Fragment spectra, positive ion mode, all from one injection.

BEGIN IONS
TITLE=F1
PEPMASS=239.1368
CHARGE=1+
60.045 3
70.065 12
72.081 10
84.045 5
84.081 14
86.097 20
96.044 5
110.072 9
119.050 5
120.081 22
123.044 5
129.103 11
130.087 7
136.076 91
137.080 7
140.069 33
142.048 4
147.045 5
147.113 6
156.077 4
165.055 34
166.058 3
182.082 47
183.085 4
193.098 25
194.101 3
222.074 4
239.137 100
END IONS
Ion formula probably C10H20N2NaO3+. Likely class: Carboxylic acids and derivatives. RT 29 s.
Structure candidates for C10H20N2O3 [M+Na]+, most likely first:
- Valylvaline, CC(C)C(N)C(=O)NC(C(=O)O)C(C)C 0.18
- none of these 0.82
Peaks:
- 70.065 = C4H8N+
- 72.081 = C4H10N+
- 84.045 = C4H6NO+
- 84.081 = C5H10N+
- 86.097 = C5H12N+
- 96.044 = C5H6NO+
- 119.050 = C8H7O+
- 120.081 = C8H10N+
- 123.044 = C7H7O2+
- 129.103 = C6H13N2O+
- 130.087 = C6H12NO2+
- 136.076 = C8H10NO+
- 140.069 = C5H11NNaO2+
- 147.113 = C6H15N2O2+
- 239.137 = precursor

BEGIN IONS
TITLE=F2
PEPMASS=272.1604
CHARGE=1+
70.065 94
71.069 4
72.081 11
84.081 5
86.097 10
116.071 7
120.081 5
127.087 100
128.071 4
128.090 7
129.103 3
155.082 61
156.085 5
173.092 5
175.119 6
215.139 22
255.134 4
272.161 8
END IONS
[M+H]+ of C12H21N3O4; a weak lead is Gly-Pro-Val, CC(C)C(NC(=O)C1CCCN1C(=O)CN)C(=O)O or something close to it. Likely class: Polypeptides. RT 30 s.
Structure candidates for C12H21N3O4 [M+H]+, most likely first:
- Gly-Pro-Val, CC(C)C(NC(=O)C1CCCN1C(=O)CN)C(=O)O 0.67
- none of these 0.33
Peaks:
- 70.065 = C4H8N+
- 72.081 = C4H10N+
- 84.081 = C5H10N+
- 86.097 = C5H12N+
- 116.071 = C5H10NO2+
- 120.081 = C8H10N+
- 127.087 = C6H11N2O+
- 155.082 = C7H11N2O2+
- 173.092 = C7H13N2O3+
- 215.139 = C10H19N2O3+
- 272.161 = precursor

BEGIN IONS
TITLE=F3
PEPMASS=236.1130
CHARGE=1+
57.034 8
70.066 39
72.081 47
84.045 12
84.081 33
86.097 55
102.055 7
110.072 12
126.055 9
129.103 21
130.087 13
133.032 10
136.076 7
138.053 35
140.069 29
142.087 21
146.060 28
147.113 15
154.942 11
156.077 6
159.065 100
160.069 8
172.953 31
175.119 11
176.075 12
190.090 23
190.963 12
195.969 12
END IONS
Ion formula probably C9H18NO6+. This scan alone may not settle the call. RT 30 s.
Peaks:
- 57.034 = C3H5O+
- 159.065 = C7H11O4+

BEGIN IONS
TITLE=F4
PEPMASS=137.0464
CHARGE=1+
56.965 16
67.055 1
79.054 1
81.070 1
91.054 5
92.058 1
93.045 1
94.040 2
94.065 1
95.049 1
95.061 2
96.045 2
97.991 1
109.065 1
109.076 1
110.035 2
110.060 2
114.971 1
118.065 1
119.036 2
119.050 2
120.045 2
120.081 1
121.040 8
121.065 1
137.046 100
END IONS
Ion formula probably C5H5N4O+. RT 32 s.

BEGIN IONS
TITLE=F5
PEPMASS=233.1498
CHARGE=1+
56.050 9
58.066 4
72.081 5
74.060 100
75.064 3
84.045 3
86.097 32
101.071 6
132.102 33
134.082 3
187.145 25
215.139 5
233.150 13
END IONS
Likely formula C10H20N2O4 ([M+H]+, ion C10H21N2O4+). Likely class: Carboxylic acids and derivatives. RT 32 s.
Structure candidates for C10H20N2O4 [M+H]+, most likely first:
- Threonylleucine, CC(C)CC(NC(=O)C(N)C(C)O)C(=O)O 0.30
- Thr-Ile, CCC(C)C(NC(=O)C(N)C(C)O)C(=O)O 0.10
- none of these 0.60
Peaks:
- 56.050 = C3H6N+
- 72.081 = C4H10N+
- 74.060 = C3H8NO+
- 86.097 = C5H12N+
- 101.071 = C4H9N2O+
- 132.102 = C6H14NO2+
- 187.145 = C9H19N2O2+
- 215.139 = C10H19N2O3+
- 233.150 = precursor

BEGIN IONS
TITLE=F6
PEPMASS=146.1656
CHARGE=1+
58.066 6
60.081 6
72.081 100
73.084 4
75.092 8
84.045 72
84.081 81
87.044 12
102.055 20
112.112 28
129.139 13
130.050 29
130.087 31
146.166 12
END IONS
[M+H]+ of C7H19N3: spermidine, NCCCCNCCCN. Much of the strong signal is not assigned to this ion. RT 33 s.

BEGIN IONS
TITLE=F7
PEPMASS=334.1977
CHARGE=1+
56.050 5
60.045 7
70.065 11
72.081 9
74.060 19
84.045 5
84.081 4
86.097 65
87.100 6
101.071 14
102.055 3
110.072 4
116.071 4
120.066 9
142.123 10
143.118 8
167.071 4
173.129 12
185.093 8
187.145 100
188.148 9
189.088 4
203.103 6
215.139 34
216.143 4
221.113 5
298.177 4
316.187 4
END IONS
[M+H]+ of C14H27N3O6; a weak lead is Leu-Thr-Thr, CC(C)CC(N)C(=O)NC(C(=O)NC(C(=O)O)C(C)O)C(C)O or something close to it. RT 34 s.
Structure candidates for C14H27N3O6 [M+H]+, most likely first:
- Leu-Thr-Thr, CC(C)CC(N)C(=O)NC(C(=O)NC(C(=O)O)C(C)O)C(C)O 0.28
- Ile-Thr-Thr, CCC(C)C(N)C(=O)NC(C(=O)NC(C(=O)O)C(C)O)C(C)O 0.08
- none of these 0.64
Peaks:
- 56.050 = C3H6N+
- 60.045 = C2H6NO+
- 70.065 = C4H8N+
- 72.081 = C4H10N+
- 74.060 = C3H8NO+
- 84.045 = C4H6NO+
- 86.097 = C5H12N+
- 101.071 = C4H9N2O+
- 110.072 = C5H8N3+
- 120.066 = C4H10NO3+
- 142.123 = C8H16NO+
- 143.118 = C7H15N2O+
- 167.071 = C9H11O3+
- 173.129 = C8H17N2O2+
- 185.093 = C8H13N2O3+
- 187.145 = C9H19N2O2+
- 203.103 = C8H15N2O4+
- 215.139 = C10H19N2O3+
- 221.113 = C8H17N2O5+
- 316.187 = C14H26N3O5+

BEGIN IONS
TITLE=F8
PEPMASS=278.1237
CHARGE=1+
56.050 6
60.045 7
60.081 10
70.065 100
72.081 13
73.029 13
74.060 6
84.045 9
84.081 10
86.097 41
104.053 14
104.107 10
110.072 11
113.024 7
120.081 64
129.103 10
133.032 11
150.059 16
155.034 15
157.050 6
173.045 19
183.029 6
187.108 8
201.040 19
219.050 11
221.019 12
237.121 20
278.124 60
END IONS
Ion formula probably C11H20NO7+. This spectrum alone may not be enough to confirm it. RT 34 s.
Structure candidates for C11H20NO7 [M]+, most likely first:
- C[N+](C)(C)CCOC(=O)CC(O)(CC(=O)O)C(=O)O 0.16
- C[N+](C)(C)CCOC(=O)C(O)(CC(=O)O)CC(=O)O 0.06
- C[N+](C)(C)CCOC(=O)CC(C(=O)O)C(O)C(=O)O 0.06
- C[N+](C)(C)CCOC(=O)C(O)C(CC(=O)O)C(=O)O 0.04
- none of these 0.68
Peaks:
- 56.050 = C3H6N+
- 60.045 = C2H6NO+
- 60.081 = C3H10N+
- 70.065 = C4H8N+
- 72.081 = C4H10N+
- 73.029 = C3H5O2+
- 74.060 = C3H8NO+
- 84.045 = C4H6NO+
- 84.081 = C5H10N+
- 86.097 = C5H12N+
- 104.107 = C5H14NO+
- 113.024 = C5H5O3+
- 120.081 = C8H10N+
- 157.050 = C7H9O4+
- 173.045 = C7H9O5+
- 183.029 = C8H7O5+
- 201.040 = C8H9O6+
- 219.050 = C8H11O7+
- 278.124 = precursor

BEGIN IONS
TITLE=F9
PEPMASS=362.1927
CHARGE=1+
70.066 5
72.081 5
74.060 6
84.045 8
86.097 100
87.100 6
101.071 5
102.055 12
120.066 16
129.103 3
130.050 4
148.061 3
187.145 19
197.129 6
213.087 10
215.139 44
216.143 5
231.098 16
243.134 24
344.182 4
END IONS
[M+H]+ of C15H27N3O7; a weak lead is Leu-Thr-Glu, CC(C)CC(N)C(=O)NC(C(=O)NC(CCC(=O)O)C(=O)O)C(C)O or something close to it. Likely class: Polypeptides. RT 35 s.
Structure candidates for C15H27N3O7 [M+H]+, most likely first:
- Leu-Glu-Thr, CC(C)CC(N)C(=O)NC(CCC(=O)O)C(=O)NC(C(=O)O)C(C)O 0.09
- Ile-Glu-Thr, CCC(C)C(N)C(=O)NC(CCC(=O)O)C(=O)NC(C(=O)O)C(C)O 0.05
- Leu-Thr-Glu, CC(C)CC(N)C(=O)NC(C(=O)NC(CCC(=O)O)C(=O)O)C(C)O 0.04
- none of these 0.82
Peaks:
- 70.066 = C4H8N+
- 72.081 = C4H10N+
- 74.060 = C3H8NO+
- 84.045 = C4H6NO+
- 86.097 = C5H12N+
- 101.071 = C4H9N2O+
- 102.055 = C4H8NO2+
- 120.066 = C4H10NO3+
- 187.145 = C9H19N2O2+
- 197.129 = C10H17N2O2+
- 213.087 = C9H13N2O4+
- 215.139 = C10H19N2O3+
- 231.098 = C9H15N2O5+
- 243.134 = C11H19N2O4+

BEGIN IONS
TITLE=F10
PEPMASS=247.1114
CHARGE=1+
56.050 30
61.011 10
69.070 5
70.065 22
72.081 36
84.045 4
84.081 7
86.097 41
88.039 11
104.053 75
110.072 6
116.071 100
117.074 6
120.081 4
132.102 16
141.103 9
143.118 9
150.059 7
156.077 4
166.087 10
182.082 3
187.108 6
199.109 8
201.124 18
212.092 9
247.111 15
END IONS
[M+H]+ of C10H18N2O3S; probably Methionylproline, CSCCC(N)C(=O)N1CCCC1C(=O)O or a near isomer. RT 37 s.
Structure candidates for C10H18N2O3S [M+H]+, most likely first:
- Methionylproline, CSCCC(N)C(=O)N1CCCC1C(=O)O 0.70
- none of these 0.30
Peaks:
- 56.050 = C3H6N+
- 61.011 = C2H5S+
- 69.070 = C5H9+
- 70.065 = C4H8N+
- 72.081 = C4H10N+
- 84.081 = C5H10N+
- 86.097 = C5H12N+
- 88.039 = C3H6NO2+
- 104.053 = C4H10NS+
- 116.071 = C5H10NO2+
- 120.081 = C8H10N+
- 132.102 = C6H14NO2+
- 141.103 = C7H13N2O+
- 143.118 = C7H15N2O+
- 150.059 = C5H12NO2S+
- 166.087 = C9H12NO2+
- 187.108 = C8H15N2O3+
- 199.109 = C9H15N2O3+
- 201.124 = C9H17N2O3+
- 247.111 = precursor

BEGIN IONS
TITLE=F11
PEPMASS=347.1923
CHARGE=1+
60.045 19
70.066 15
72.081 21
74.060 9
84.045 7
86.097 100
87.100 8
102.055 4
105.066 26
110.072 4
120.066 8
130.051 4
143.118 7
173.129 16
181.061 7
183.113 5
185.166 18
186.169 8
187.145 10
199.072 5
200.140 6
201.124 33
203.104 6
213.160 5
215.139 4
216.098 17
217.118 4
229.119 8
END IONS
[M+H]+ of C14H26N4O6; a weak lead is Leu-Gln-Ser, CC(C)CC(N)C(=O)NC(CCC(N)=O)C(=O)NC(CO)C(=O)O or something close to it. RT 37 s.
Peaks:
- 60.045 = C2H6NO+
- 70.066 = C4H8N+
- 72.081 = C4H10N+
- 74.060 = C3H8NO+
- 84.045 = C4H6NO+
- 86.097 = C5H12N+
- 105.066 = C3H9N2O2+
- 120.066 = C4H10NO3+
- 143.118 = C7H15N2O+
- 173.129 = C8H17N2O2+
- 181.061 = C8H9N2O3+
- 183.113 = C9H15N2O2+
- 185.166 = C10H21N2O+
- 187.145 = C9H19N2O2+
- 199.072 = C8H11N2O4+
- 200.140 = C9H18N3O2+
- 201.124 = C9H17N2O3+
- 203.104 = C8H15N2O4+
- 213.160 = C11H21N2O2+
- 216.098 = C8H14N3O4+
- 217.118 = C9H17N2O4+
- 229.119 = C10H17N2O4+

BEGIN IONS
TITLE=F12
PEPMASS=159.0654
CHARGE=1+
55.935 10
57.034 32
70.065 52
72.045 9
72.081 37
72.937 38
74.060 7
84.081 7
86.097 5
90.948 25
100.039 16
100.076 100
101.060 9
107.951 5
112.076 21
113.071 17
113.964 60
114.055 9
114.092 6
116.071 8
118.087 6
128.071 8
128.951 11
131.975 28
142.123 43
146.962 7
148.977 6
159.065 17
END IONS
Low-mass fragments fit 114.055 C5H8NO2+, 113.071 C5H9N2O+, 101.060 C5H9O2+, 100.039 C4H6NO2+, 57.034 C3H5O+. RT 37 s.

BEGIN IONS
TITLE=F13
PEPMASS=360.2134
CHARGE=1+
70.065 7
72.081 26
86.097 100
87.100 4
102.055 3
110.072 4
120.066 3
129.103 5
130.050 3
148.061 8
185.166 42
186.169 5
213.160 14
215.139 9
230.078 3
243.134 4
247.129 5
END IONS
[M+H]+ of C16H29N3O6; a weak lead is Leu-Val-Glu, CC(C)CC(N)C(=O)NC(C(=O)NC(CCC(=O)O)C(=O)O)C(C)C or something close to it. RT 40 s.
Structure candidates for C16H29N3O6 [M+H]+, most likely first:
- Val-Ile-Glu, CCC(C)C(NC(=O)C(N)C(C)C)C(=O)NC(CCC(=O)O)C(=O)O 0.06
- Leu-Val-Glu, CC(C)CC(N)C(=O)NC(C(=O)NC(CCC(=O)O)C(=O)O)C(C)C 0.04
- Ile-Val-Glu, CCC(C)C(N)C(=O)NC(C(=O)NC(CCC(=O)O)C(=O)O)C(C)C 0.04
- none of these 0.86
Peaks:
- 70.065 = C4H8N+
- 72.081 = C4H10N+
- 86.097 = C5H12N+
- 110.072 = C5H8N3+
- 129.103 = C6H13N2O+
- 148.061 = C5H10NO4+
- 185.166 = C10H21N2O+
- 213.160 = C11H21N2O2+
- 215.139 = C10H19N2O3+
- 243.134 = C11H19N2O4+
- 247.129 = C10H19N2O5+

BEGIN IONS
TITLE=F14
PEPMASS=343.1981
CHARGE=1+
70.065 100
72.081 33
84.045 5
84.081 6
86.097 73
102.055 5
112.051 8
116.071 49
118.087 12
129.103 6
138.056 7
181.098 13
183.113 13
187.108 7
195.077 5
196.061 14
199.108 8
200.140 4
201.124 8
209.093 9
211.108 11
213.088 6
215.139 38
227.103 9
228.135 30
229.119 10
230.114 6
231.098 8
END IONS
[M+H]+ of C15H26N4O5; a weak lead is Leu-Asn-Pro, CC(C)CC(N)C(=O)NC(CC(N)=O)C(=O)N1CCCC1C(=O)O or something close to it. RT 41 s.
Structure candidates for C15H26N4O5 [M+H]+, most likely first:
- Leu-Asn-Pro, CC(C)CC(N)C(=O)NC(CC(N)=O)C(=O)N1CCCC1C(=O)O 0.38
- Ile-Asn-Pro, CCC(C)C(N)C(=O)NC(CC(N)=O)C(=O)N1CCCC1C(=O)O 0.07
- none of these 0.55
Peaks:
- 70.065 = C4H8N+
- 72.081 = C4H10N+
- 84.045 = C4H6NO+
- 84.081 = C5H10N+
- 86.097 = C5H12N+
- 102.055 = C4H8NO2+
- 112.051 = C4H6N3O+
- 116.071 = C5H10NO2+
- 118.087 = C5H12NO2+
- 129.103 = C6H13N2O+
- 138.056 = C7H8NO2+
- 181.098 = C9H13N2O2+
- 183.113 = C9H15N2O2+
- 187.108 = C8H15N2O3+
- 195.077 = C9H11N2O3+
- 196.061 = C9H10NO4+
- 199.108 = C9H15N2O3+
- 200.140 = C9H18N3O2+
- 201.124 = C9H17N2O3+
- 209.093 = C10H13N2O3+
- 211.108 = C10H15N2O3+
- 213.088 = C9H13N2O4+
- 215.139 = C10H19N2O3+
- 227.103 = C10H15N2O4+
- 228.135 = C10H18N3O3+
- 229.119 = C10H17N2O4+
- 230.114 = C9H16N3O4+
- 231.098 = C9H15N2O5+

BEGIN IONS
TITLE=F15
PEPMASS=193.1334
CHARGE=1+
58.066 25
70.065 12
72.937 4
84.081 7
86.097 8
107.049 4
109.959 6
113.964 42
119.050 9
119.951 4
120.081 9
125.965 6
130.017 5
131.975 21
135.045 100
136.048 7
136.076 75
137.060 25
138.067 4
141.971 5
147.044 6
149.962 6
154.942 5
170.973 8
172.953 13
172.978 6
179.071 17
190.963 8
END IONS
Ion formula probably C11H17N2O+. This scan alone may not settle the call. Much of the strong signal is not assigned to this ion. RT 43 s.

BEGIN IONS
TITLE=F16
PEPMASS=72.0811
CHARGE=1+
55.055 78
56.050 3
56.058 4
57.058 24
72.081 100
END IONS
Ion formula probably C4H10N+. RT 43 s.
Peaks:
- 55.055 = C4H7+
- 72.081 = precursor

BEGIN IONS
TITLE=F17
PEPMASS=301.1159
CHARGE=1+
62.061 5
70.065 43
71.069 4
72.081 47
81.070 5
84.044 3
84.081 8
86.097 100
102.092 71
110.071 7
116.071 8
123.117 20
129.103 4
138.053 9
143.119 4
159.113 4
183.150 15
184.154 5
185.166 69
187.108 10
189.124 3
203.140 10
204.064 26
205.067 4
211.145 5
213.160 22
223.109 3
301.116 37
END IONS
[M+Na]+ of C14H18N2O4; probably tyrosyl-proline, NC(Cc1ccc(O)cc1)C(=O)N1CCCC1C(=O)O or a near isomer. Likely class: Carboxylic acids and derivatives. This ion alone may not settle the call. RT 44 s.
Peaks:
- 62.061 = C2H8NO+
- 70.065 = C4H8N+
- 72.081 = C4H10N+
- 81.070 = C6H9+
- 84.081 = C5H10N+
- 86.097 = C5H12N+
- 102.092 = C5H12NO+
- 116.071 = C5H10NO2+
- 123.117 = C9H15+
- 138.053 = C5H9NNaO2+
- 143.119 = C7H15N2O+
- 187.108 = C8H15N2O3+
- 204.064 = C9H11NNaO3+
- 301.116 = precursor

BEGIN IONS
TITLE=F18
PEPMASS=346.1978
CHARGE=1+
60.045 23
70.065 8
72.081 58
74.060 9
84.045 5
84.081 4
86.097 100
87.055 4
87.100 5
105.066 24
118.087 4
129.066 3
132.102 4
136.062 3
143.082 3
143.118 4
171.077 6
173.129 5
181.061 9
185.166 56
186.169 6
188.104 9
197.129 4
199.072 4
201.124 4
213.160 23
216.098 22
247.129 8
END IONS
Likely formula C15H27N3O6 ([M+H]+, ion C15H28N3O6+). RT 44 s.
Structure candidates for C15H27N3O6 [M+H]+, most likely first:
- Val-Leu-Asp, CC(C)CC(NC(=O)C(N)C(C)C)C(=O)NC(CC(=O)O)C(=O)O 0.11
- Val-Ile-Asp, CCC(C)C(NC(=O)C(N)C(C)C)C(=O)NC(CC(=O)O)C(=O)O 0.05
- Leu-Val-Asp, CC(C)CC(N)C(=O)NC(C(=O)NC(CC(=O)O)C(=O)O)C(C)C 0.03
- none of these 0.81
Peaks:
- 60.045 = C2H6NO+
- 70.065 = C4H8N+
- 72.081 = C4H10N+
- 74.060 = C3H8NO+
- 84.045 = C4H6NO+
- 86.097 = C5H12N+
- 105.066 = C3H9N2O2+
- 118.087 = C5H12NO2+
- 171.077 = C7H11N2O3+
- 173.129 = C8H17N2O2+
- 181.061 = C8H9N2O3+
- 185.166 = C10H21N2O+
- 188.104 = C7H14N3O3+
- 197.129 = C10H17N2O2+
- 201.124 = C9H17N2O3+
- 213.160 = C11H21N2O2+
- 216.098 = C8H14N3O4+
- 247.129 = C10H19N2O5+

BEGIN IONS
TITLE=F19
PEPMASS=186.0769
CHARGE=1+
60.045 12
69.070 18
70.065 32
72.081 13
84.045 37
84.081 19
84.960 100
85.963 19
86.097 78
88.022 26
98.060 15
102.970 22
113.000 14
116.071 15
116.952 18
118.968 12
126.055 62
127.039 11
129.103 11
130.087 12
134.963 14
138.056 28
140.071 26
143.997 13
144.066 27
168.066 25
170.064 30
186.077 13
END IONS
Likely formula C8H11NO4 ([M+H]+, ion C8H12NO4+). RT 45 s.
Peaks:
- 60.045 = C2H6NO+
- 69.070 = C5H9+
- 70.065 = C4H8N+
- 72.081 = C4H10N+
- 84.045 = C4H6NO+
- 84.081 = C5H10N+
- 86.097 = C5H12N+
- 98.060 = C5H8NO+
- 116.071 = C5H10NO2+
- 126.055 = C6H8NO2+
- 127.039 = C6H7O3+
- 130.087 = C6H12NO2+
- 138.056 = C7H8NO2+
- 140.071 = C7H10NO2+
- 144.066 = C6H10NO3+
- 168.066 = C8H10NO3+
- 186.077 = precursor

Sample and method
Sample origin: Mus musculus
Mass spectrometer: Q-Exactive
Material: feces
Genotype: Apoe knockout
Title: ApoEKO IHC mousegut
Accession: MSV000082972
